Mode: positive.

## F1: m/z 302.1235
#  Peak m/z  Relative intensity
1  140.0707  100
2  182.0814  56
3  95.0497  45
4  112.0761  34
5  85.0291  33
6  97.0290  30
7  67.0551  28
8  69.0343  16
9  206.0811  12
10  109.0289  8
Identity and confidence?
Fragment formulas: 182.0814 C9H12NO3+, 140.0707 C7H10NO2+. Likely formula C13H19NO7 ([M+H]+, ion C13H20NO7+). Collision energy 27.5.
Candidates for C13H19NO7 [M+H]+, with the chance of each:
CCC1=C(C)C(=O)N(C2OC(CO)C(O)C(O)C2O)C1=O: 0.39
something else: 0.61

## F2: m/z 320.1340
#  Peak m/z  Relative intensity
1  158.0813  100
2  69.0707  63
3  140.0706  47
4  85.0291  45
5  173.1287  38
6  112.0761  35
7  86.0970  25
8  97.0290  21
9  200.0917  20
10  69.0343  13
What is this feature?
Assigned ions: 158.0813 C7H12NO3+, 140.0706 C7H10NO2+, 69.0707 C5H9+. Likely formula C13H21NO8 ([M+H]+, ion C13H22NO8+). Collision energy 27.5.

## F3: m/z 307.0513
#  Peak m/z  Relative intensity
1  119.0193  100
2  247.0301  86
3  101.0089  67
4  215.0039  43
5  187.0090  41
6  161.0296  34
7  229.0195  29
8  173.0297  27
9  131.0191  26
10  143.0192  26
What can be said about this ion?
Losses from the precursor: C2H4O2 to 247.0301, C6H8O6 to 131.0191. Collision energy 27.5.

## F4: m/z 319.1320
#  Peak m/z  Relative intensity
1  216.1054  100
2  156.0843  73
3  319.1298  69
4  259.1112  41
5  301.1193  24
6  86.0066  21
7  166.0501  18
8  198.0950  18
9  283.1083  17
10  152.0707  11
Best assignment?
Ranked ion formulas (unconfirmed): C13H23N2O5S+ 0.83. The first would be C13H22N2O5S as [M+H]+. Under C13H23N2O5S+: fragments: 259.1112 C11H19N2O3S+, 216.1054 C10H18NO2S+, 198.0950 C10H16NOS+, 166.0501 C8H8NO3+, 156.0843 C8H14NS+, 86.0066 C3H4NS+. Losses from the precursor: C2H4O2 to 259.1112. Collision energy 27.5.

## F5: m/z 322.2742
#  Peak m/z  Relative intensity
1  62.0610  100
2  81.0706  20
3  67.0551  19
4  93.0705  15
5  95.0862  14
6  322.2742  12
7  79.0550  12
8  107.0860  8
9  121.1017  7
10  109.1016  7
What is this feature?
Fragment formulas: 95.0862 C7H11+, 93.0705 C7H9+, 81.0706 C6H9+, 79.0550 C6H7+, 67.0551 C5H7+, 62.0610 C2H8NO+. A weak lead: NAE 18:3, C20H35NO2, [M+H]+. Collision energy 27.5.

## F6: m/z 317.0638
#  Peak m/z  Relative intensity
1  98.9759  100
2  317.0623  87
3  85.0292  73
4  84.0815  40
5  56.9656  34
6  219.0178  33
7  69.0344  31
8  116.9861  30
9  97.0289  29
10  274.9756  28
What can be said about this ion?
By mass alone: 97.0289 C5H5O2+, 85.0292 C4H5O2+, 84.0815 C5H10N+. Commonly read as 84.0815 (lysine or pipecolate immonium), though other structures fit. Collision energy 27.5.

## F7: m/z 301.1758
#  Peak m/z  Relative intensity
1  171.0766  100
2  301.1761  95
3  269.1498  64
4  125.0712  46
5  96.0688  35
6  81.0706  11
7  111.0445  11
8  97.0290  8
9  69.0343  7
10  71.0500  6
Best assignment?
Ranked ion formulas (unconfirmed): C14H25N2O5+ 0.58. The first would be C14H24N2O5 as [M+H]+. Losses from the precursor: CH4O to 269.1498. By mass alone: 171.0766 C7H11N2O3+, 125.0712 C6H9N2O+, 111.0445 C6H7O2+, 97.0290 C5H5O2+, 81.0706 C6H9+. Collision energy 27.5.

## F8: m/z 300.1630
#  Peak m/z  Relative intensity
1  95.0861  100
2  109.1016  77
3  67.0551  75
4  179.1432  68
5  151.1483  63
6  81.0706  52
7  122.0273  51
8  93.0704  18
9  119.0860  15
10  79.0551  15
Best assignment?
Fragments: 179.1432 C12H19O+, 151.1483 C11H19+, 109.1016 C8H13+, 95.0861 C7H11+, 81.0706 C6H9+, 67.0551 C5H7+. Likely formula C15H25NO3S ([M+H]+, ion C15H26NO3S+). Collision energy 27.5.

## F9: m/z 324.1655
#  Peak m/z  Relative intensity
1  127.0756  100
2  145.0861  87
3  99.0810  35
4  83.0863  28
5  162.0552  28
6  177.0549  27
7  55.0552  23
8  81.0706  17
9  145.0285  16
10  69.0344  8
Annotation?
Fragments: 145.0861 C7H13O3+, 127.0756 C7H11O2+, 99.0810 C6H11O+. Ion formula probably C13H26NO8+. Collision energy 27.5.

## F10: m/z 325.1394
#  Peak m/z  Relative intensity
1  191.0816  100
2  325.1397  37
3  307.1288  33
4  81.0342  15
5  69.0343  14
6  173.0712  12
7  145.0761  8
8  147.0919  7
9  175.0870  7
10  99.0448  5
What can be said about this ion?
Main product ions: 307.1288 C15H19N2O5+, 191.0816 C10H11N2O2+, 81.0342 C5H5O+. [M+H]+ of C15H20N2O6, probably Quinoxalinedione + 2Methyl +, Cc1cc2[nH]c(=O)c(=O)n(CC(O)C(O)C(O)CO)c2cc1C. Class: Diazanaphthalenes. Collision energy 27.5.
Candidates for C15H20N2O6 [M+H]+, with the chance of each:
Quinoxalinedione + 2Methyl +, Cc1cc2[nH]c(=O)c(=O)n(CC(O)C(O)C(O)CO)c2cc1C: 0.84
something else: 0.16

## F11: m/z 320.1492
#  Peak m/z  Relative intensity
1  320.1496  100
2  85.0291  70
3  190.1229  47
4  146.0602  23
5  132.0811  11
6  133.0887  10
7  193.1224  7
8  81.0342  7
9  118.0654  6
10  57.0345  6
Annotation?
Peaks explained: 190.1229 C12H16NO+, 85.0291 C4H5O2+. Ion formula probably C17H22NO5+. Collision energy 27.5.

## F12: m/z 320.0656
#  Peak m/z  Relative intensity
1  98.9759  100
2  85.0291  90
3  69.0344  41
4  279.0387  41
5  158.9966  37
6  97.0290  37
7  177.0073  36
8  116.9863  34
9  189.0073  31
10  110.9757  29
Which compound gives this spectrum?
Losses from the precursor: C8H13NO5 to 116.9863. By mass alone: 97.0290 C5H5O2+, 85.0291 C4H5O2+. Collision energy 27.5.

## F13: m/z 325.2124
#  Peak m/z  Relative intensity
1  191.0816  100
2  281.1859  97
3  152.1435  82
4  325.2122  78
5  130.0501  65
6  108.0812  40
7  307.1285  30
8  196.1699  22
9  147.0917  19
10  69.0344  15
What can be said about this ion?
Ranked ion formulas (unconfirmed): C17H29N2O4+ 0.87. Under C17H29N2O4+: fragment formulas: 281.1859 C15H25N2O3+, 152.1435 C10H18N+, 130.0501 C5H8NO3+. Losses from the precursor: C5H7NO3 to 196.1699. Collision energy 27.5.

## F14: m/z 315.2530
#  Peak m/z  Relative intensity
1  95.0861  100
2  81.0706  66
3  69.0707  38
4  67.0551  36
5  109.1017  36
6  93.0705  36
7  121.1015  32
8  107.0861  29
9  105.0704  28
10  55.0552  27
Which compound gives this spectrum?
Ion formula probably C18H35O4+. This spectrum alone may not be enough to confirm it. Collision energy 27.5.

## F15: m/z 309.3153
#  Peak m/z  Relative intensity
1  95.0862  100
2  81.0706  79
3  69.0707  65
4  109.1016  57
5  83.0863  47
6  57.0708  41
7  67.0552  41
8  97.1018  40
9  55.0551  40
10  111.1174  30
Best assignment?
Fragments: 109.1016 C8H13+, 95.0862 C7H11+, 81.0706 C6H9+, 69.0707 C5H9+. A weak lead: FOH 21:2, C21H40O, [M+H]+. Collision energy 27.5.

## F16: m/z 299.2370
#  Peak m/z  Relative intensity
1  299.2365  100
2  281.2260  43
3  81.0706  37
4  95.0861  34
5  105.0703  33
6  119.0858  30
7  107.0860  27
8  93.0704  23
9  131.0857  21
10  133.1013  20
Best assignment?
Peaks explained: 119.0858 C9H11+, 107.0860 C8H11+, 105.0703 C8H9+, 95.0861 C7H11+, 93.0704 C7H9+, 81.0706 C6H9+. Composition C21H31O+; not identified further. Class: Steroids and steroid derivatives. Collision energy 27.5.
Candidates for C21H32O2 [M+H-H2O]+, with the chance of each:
5beta-pregnan-3,20-dione, CC(=O)C1CCC2C3CCC4CC(=O)CCC4(C)C3CCC12C: 0.21
CC(=O)C1CCC2C3CC=C4CCCCC4(C)C3C(O)CC12C: 0.07
CC(=O)C1CCC2C3CCC4CC=CCC4(C)C3CC(O)C12C (in silico): 0.03
something else: 0.69

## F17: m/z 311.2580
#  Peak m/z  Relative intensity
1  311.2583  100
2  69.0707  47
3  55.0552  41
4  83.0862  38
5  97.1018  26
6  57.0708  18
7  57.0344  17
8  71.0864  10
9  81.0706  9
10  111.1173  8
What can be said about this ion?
Assigned ions: 83.0862 C6H11+, 69.0707 C5H9+, 55.0552 C4H7+. A weak lead: MG 16:1, C19H36O4, [M+H-H2O]+. Collision energy 27.5.

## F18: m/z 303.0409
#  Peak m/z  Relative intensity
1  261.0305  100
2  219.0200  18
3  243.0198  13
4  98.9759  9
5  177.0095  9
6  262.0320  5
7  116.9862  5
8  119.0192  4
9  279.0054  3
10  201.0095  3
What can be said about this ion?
Ranked ion formulas (unconfirmed): C12H12N2NaO4S+ 0.14. Losses from the precursor: C2H2O to 261.0305, C2H4O2 to 243.0198. Collision energy 27.5.

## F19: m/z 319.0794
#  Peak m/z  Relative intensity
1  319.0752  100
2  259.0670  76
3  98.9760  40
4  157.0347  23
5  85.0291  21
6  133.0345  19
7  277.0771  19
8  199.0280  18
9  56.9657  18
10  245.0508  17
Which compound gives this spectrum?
Probably not a sample metabolite as such: calcium adduct ion, CaC14H19N2O2S+. Collision energy 27.5.

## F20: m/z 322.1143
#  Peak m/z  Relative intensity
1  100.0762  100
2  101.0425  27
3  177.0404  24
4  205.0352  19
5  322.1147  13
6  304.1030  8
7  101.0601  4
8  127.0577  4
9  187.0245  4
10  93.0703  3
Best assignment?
Assigned ions: 177.0404 C7H13OS2+, 101.0425 C5H9S+, 100.0762 C5H10NO+. Ion formula probably C13H24NO4S2+. Collision energy 27.5.

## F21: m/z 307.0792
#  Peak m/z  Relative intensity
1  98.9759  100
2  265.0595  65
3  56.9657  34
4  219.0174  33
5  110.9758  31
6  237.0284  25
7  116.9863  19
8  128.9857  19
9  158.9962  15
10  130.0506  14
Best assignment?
Probably not a sample metabolite as such: calcium adduct ion, CaC7H20N2O7Na+. Collision energy 27.5.

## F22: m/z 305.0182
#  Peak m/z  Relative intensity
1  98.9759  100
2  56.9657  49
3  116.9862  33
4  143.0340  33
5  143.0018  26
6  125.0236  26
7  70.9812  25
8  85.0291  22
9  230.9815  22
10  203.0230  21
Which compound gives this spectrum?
Probably not a sample metabolite as such: calcium adduct ion, CaC9H13O9+. Collision energy 27.5.

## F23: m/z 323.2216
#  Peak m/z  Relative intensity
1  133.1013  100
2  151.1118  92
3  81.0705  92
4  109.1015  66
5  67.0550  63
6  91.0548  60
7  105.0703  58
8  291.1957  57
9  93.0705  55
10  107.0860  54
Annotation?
Fragment formulas: 151.1118 C10H15O+, 133.1013 C10H13+, 109.1015 C8H13+, 91.0548 C7H7+, 81.0705 C6H9+, 67.0550 C5H7+. A weak lead: FA 18:4;O2 methyl ester, C19H30O4, [M+H]+. Collision energy 27.5.

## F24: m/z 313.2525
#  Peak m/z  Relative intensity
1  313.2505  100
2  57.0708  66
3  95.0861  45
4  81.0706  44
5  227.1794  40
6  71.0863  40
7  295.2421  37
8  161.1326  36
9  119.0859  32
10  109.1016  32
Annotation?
Losses from the precursor: H2O to 295.2421. By mass alone: 161.1326 C12H17+, 119.0859 C9H11+, 109.1016 C8H13+, 95.0861 C7H11+, 81.0706 C6H9+. Collision energy 27.5.

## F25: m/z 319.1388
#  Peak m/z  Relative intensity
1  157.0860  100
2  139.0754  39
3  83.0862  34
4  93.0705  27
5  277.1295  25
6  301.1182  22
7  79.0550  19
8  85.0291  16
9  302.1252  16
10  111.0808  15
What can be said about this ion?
Main product ions: 277.1295 C12H21O7+, 157.0860 C8H13O3+, 139.0754 C8H11O2+, 93.0705 C7H9+, 83.0862 C6H11+, 79.0550 C6H7+. Likely formula C14H22O8 ([M+H]+, ion C14H23O8+). Collision energy 27.5.

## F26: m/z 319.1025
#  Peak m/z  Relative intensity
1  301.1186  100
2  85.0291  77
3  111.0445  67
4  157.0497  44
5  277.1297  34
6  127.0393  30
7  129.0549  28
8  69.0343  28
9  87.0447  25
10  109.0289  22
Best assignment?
Ion formula probably C13H19O9+. Collision energy 27.5.
Candidates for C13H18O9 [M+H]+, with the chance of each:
[(2R,3S,4R)-2,3,4-triacetyloxy-5-oxopentyl] acetate, CC(=O)OCC(OC(C)=O)C(OC(C)=O)C(C=O)OC(C)=O: 0.15
something else: 0.85

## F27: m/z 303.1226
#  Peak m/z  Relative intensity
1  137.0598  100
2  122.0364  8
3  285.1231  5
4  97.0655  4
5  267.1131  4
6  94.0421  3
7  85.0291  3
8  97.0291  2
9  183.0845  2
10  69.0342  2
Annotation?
Main product ions: 137.0598 C8H9O2+, 97.0655 C6H9O+. Likely formula C17H18O5 ([M+H]+, ion C17H19O5+). Collision energy 27.5.

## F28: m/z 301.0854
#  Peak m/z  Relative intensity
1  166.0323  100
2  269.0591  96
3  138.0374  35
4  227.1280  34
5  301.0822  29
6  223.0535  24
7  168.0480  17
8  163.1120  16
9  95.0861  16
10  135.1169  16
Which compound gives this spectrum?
Main product ions: 269.0591 C11H13N2O4S+, 223.0535 C10H11N2O2S+, 166.0323 C8H8NOS+, 138.0374 C7H8NS+. Ion formula probably C12H17N2O5S+. Collision energy 27.5.

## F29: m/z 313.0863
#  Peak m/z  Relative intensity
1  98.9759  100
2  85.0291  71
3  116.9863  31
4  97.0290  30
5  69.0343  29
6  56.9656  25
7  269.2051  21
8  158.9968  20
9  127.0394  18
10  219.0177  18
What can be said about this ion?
By mass alone: 127.0394 C6H7O3+, 97.0290 C5H5O2+, 85.0291 C4H5O2+. Collision energy 27.5.

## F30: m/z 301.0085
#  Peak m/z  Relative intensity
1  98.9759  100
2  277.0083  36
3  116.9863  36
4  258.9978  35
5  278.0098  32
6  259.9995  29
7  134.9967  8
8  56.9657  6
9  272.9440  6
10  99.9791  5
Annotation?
Probably not a sample metabolite as such: calcium adduct ion, CaC13H11NO3S+. Collision energy 27.5.

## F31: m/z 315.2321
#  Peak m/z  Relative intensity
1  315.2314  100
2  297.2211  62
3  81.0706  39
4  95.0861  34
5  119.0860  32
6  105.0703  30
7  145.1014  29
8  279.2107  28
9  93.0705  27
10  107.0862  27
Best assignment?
Fragments: 279.2107 C21H27+, 145.1014 C11H13+, 119.0860 C9H11+, 105.0703 C8H9+, 95.0861 C7H11+, 81.0706 C6H9+. Composition C21H31O2+; not identified further. Class: Steroids and steroid derivatives. Collision energy 27.5.
Candidates, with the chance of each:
16-Dehydropregnenolone, CC(=O)C1=CCC2C3CC=C4CC(O)CCC4(C)C3CCC12C as [M+H]+: 0.17
Alfaxalone, CC(=O)C1CCC2C3CCC4CC(O)CCC4(C)C3C(=O)CC12C as [M+H-H2O]+: 0.13
7alpha-hydroxypregnenolone, CC(=O)C1CCC2C3C(O)C=C4CC(O)CCC4(C)C3CCC12C as [M+H-H2O]+: 0.08
CC(=O)C1CCC2C3CC(O)C4CC(O)CCC4(C)C3=CCC12C as [M+H-H2O]+: 0.03
something else: 0.59

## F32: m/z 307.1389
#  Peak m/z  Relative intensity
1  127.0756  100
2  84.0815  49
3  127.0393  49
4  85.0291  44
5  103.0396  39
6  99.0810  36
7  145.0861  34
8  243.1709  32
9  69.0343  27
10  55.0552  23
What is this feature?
Losses from the precursor: C6H10O5 to 145.0861, C6H12O6 to 127.0756. By mass alone: 145.0861 C7H13O3+, 127.0756 C7H11O2+, 127.0393 C6H7O3+, 103.0396 C4H7O3+, 99.0810 C6H11O+, 85.0291 C4H5O2+, 84.0815 C5H10N+. Commonly read as 84.0815 (lysine or pipecolate immonium), though other structures fit. Collision energy 27.5.

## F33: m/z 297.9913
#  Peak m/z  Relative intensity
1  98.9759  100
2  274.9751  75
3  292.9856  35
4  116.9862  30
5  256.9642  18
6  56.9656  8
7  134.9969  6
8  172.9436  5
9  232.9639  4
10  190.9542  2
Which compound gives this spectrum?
Reads as inorganic or metal-containing ion. Collision energy 27.5.

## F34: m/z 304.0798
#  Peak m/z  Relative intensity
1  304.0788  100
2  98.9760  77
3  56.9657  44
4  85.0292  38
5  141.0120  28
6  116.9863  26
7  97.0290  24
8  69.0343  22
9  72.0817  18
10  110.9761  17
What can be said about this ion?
By mass alone: 97.0290 C5H5O2+, 85.0292 C4H5O2+. Collision energy 27.5.

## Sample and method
Organism listed for the study: Melia azedarach
Instrument: Q Exactive
Title: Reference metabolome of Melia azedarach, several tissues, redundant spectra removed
